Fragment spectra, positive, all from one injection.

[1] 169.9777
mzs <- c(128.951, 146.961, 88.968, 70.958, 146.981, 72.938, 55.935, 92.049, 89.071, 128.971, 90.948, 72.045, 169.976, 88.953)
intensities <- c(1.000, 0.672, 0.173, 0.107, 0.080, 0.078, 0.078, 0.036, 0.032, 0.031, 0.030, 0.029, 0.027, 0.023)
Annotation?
Reads as inorganic or metal-containing ion. Estimated probability 0.80. tR 143 s.

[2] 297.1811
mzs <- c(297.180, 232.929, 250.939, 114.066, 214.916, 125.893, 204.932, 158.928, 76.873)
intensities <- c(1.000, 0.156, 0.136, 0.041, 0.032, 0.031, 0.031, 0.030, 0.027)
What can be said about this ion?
Reads as inorganic or metal-containing ion. Estimated probability 0.80. tR 143 s.

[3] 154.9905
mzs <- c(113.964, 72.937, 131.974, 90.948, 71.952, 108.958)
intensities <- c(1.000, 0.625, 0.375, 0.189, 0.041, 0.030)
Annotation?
Reads as inorganic or metal-containing ion. Estimated probability 0.80. tR 143 s.

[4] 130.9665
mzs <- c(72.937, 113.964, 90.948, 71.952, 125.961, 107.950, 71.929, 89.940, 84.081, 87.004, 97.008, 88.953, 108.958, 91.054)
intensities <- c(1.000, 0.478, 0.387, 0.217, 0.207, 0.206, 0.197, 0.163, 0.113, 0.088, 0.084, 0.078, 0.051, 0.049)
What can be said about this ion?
Reads as inorganic or metal-containing ion. Estimated probability 0.80. tR 146 s.

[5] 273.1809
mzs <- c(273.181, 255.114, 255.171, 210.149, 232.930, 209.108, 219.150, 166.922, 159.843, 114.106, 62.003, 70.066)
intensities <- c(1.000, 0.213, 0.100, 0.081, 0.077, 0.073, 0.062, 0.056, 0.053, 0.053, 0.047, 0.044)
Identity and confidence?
Best ion formula, uncertain: C13H25N2O4+. This scan alone may not settle the call. tR 146 s.

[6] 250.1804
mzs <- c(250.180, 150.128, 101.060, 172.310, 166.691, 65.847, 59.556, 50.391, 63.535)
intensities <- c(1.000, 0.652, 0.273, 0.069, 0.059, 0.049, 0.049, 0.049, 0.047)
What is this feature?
Composition C15H24NO2+; not identified further. Estimated probability 1.00. tR 151 s.
Peak formulas, by exact mass: 101.060 C5H9O2+ (C10H15N lost); 150.128 C10H16N+ (C5H8O2 lost); 250.180 precursor

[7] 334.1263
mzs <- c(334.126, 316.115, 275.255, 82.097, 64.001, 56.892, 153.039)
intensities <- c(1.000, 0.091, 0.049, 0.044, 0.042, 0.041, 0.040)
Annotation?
Best ion formula, uncertain: C15H21NNaO6+. This scan alone may not settle the call. tR 153 s.

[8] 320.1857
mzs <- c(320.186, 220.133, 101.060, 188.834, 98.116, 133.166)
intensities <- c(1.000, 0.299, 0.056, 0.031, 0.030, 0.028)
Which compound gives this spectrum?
C18H26NO4+; most likely C18H25NO4 as [M+H]+. No structure assigned. Estimated probability 0.88. tR 154 s.
Peak formulas, by exact mass: 101.060 C5H9O2+; 220.133 C13H18NO2+ (C5H8O2 lost); 320.186 precursor
Ranked candidates for C18H25NO4 [M+H]+: 0.12 Cc1ccc(CC2(C(=O)O)CCCN2C(=O)OC(C)(C)C)cc1; 0.03 Cc1ccc(CC2CC(C(=O)O)N(C(=O)OC(C)(C)C)C2)cc1; 0.85 something else

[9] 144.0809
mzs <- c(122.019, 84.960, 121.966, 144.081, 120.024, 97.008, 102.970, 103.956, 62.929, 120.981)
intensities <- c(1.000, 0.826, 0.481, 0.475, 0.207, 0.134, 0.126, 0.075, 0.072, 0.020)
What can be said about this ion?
Best ion formula, uncertain: C10H10N+. The call may need more than this one scan. Much of the strong signal is not assigned to this ion. tR 154 s.

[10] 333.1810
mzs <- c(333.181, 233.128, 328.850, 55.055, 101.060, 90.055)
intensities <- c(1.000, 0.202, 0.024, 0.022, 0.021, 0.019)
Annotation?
Best ion formula, uncertain: C18H25N2O4+. This scan alone may not settle the call. Estimated probability 0.83. tR 155 s.
Peak formulas, by exact mass: 55.055 C4H7+; 90.055 C3H8NO2+; 101.060 C5H9O2+; 233.128 C13H17N2O2+ (C5H8O2 lost); 333.181 precursor

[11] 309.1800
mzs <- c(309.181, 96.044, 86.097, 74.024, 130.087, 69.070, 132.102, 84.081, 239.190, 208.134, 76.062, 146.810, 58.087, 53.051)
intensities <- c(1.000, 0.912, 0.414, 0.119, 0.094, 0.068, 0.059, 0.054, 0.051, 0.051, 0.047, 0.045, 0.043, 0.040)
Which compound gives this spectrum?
Best ion formula, uncertain: C16H25N2O4+. This scan alone may not settle the call. Estimated probability 0.74. tR 157 s.
Peak formulas, by exact mass: 69.070 C5H9+; 74.024 C2H4NO2+; 84.081 C5H10N+; 86.097 C5H12N+; 96.044 C5H6NO+; 130.087 C6H12NO2+ (C10H13NO2 lost); 132.102 C6H14NO2+ (C10H11NO2 lost); 208.134 C12H18NO2+ (C4H7NO2 lost); 309.181 precursor

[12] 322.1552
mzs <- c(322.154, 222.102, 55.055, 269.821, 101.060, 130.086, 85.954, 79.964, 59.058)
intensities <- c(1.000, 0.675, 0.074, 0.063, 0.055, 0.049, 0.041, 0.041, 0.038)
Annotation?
Formula candidates: C19H20N3O2+ (score 0.85, explains 65%). If right, neutral C19H19N3O2, [M+H]+. Assuming C19H20N3O2+: assigned ions: 222.102 C14H12N3+, 130.086 C6H12NO2+, 101.060 C5H9O2+, 55.055 C4H7+. tR 158 s.

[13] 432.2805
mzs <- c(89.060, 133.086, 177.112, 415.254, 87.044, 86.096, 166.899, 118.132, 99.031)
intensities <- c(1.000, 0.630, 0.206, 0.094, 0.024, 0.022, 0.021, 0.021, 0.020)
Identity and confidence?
[M+NH4]+ of C18H38O10, probably Nonaethylene glycol, OCCOCCOCCOCCOCCOCCOCCOCCOCCO. Class: Organooxygen compounds. Estimated probability 0.88. tR 158 s.
Peak formulas, by exact mass: 89.060 C4H9O2+ from *CCOCCO; 133.086 C6H13O3+ from *CCOCCOCCO; 177.112 C8H17O4+ from *CCOCCOCCOCCO; 415.254 C18H39O10+ (NH3 lost)
Ranked candidates for C18H38O10 [M+NH4]+: 0.88 Nonaethylene glycol, OCCOCCOCCOCCOCCOCCOCCOCCOCCO; 0.12 something else

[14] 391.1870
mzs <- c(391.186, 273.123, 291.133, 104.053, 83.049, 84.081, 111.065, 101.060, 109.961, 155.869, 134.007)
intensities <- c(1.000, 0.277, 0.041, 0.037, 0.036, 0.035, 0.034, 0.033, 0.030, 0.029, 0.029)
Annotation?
Fragments with one fitting formula: 101.060 C5H9O2+, 84.081 C5H10N+, 83.049 C5H7O+. tR 159 s.

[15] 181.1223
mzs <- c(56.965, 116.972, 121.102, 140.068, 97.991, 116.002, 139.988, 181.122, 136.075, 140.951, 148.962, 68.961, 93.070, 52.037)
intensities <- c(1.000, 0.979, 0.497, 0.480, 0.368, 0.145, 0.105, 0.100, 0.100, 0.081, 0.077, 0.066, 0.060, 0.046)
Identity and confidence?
Composition C11H17O2+; not identified further. This scan alone may not settle the call. Much of the strong signal is not assigned to this ion. tR 162 s.

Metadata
Source: Rattus
Acquired on: Q Exactive
Preparation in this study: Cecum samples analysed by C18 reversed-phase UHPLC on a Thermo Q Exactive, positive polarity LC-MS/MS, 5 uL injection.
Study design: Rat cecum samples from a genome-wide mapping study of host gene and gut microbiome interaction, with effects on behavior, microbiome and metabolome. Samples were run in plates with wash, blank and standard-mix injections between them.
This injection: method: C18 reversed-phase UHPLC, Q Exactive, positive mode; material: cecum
Study: SEED - Rat Cecum
Keywords: SEED, CMI, rat, cecum
MassIVE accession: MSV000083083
